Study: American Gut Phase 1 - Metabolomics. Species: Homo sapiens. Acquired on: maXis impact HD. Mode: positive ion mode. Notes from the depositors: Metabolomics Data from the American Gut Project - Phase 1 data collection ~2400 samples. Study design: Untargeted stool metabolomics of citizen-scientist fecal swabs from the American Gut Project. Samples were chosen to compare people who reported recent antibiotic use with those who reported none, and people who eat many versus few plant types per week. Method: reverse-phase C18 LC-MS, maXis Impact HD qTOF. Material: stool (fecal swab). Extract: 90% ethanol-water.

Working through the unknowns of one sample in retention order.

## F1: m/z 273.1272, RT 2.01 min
strong (>30%): 102.0543 [C4H8NO2+]
medium (5-30%): 228.0696 [C10H14NO3S+ (loss of C2H7N)] 125.0695 178.9870 258.9185 146.0988 [C7H16NS+] 154.9447 212.1027 167.0348 263.9974 160.0646 240.0853 161.0704 [C9H9N2O+] 236.9402 198.9546 211.0266 238.8554 113.0619 162.0937 [C7H16NOS+] 226.1644 118.9205 98.0939 239.0636 251.0801
weak (<5%): 126.0129 137.1053 233.1475
Tentative composition C12H21N2O3S+.

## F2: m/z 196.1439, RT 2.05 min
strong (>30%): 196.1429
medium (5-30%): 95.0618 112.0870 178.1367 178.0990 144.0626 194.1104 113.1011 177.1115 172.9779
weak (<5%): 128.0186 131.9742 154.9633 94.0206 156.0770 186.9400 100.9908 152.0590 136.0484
Ion C10H18N3O+, likely [M+H]+ of C10H17N3O; structure open.

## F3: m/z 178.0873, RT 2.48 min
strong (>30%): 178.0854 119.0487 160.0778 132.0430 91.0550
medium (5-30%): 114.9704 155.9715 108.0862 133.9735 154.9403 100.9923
Tentative composition C10H12NO2+. This scan alone may not settle the call.

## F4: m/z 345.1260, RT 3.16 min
strong (>30%): 178.0310 [C9H8NOS+] 345.1279 [precursor]
medium (5-30%): 150.0361 [C8H8NS+] 314.0834 [C17H16NO3S+ (loss of CH5N)] 179.0363 209.0766
weak (<5%): 217.9564 343.2190 151.0387 191.0511 [C11H11OS+] 327.1091 128.9911 295.8207 220.0858 286.0840 301.2917 190.8786
Likely CNCCN1C(=O)C(O)C(c2ccc(O)cc2)Sc2ccccc21 (C18H20N2O3S, [M+H]+).
Candidates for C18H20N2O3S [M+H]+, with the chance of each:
  CNCCN1C(=O)C(O)C(c2ccc(O)cc2)Sc2ccccc21 0.74
  other 0.26

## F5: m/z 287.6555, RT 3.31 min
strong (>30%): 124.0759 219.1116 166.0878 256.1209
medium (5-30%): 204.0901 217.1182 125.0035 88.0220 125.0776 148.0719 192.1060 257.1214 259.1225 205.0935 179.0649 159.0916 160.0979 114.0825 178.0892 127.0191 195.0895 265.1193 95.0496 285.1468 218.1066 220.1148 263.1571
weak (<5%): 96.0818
No confident formula. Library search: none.

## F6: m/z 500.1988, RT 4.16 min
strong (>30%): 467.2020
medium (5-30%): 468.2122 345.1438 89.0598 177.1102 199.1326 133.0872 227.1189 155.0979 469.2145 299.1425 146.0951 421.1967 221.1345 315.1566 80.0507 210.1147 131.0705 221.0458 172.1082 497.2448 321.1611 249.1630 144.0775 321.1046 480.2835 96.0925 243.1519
By mass alone: 131.0705 C6H11O3+, 89.0598 C4H9O2+. No confident formula. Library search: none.

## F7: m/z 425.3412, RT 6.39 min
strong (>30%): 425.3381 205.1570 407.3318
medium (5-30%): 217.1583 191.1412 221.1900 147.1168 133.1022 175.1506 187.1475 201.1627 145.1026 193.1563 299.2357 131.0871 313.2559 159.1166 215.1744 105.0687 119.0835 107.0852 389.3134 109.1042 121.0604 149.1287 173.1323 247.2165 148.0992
Composition C29H45O2+; not identified further.

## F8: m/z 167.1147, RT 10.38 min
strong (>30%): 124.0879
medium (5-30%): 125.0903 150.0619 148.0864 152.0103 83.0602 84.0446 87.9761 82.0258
No confident formula. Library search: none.

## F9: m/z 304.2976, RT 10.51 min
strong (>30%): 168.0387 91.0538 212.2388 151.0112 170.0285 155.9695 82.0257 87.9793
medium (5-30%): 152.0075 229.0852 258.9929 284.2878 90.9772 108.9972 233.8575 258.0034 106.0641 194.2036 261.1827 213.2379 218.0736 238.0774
By mass alone: 106.0641 C7H8N+, 91.0538 C7H7+. No confident formula. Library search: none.
